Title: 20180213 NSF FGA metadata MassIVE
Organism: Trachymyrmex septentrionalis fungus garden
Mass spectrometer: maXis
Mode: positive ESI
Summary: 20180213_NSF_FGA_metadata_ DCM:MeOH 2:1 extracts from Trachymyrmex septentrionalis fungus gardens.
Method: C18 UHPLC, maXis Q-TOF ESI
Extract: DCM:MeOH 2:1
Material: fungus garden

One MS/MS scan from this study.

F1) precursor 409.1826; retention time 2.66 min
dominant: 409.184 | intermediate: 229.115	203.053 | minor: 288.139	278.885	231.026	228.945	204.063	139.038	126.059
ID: C19H30NaO8+; most likely C19H30O8 as [M+Na]+. No structure assigned.
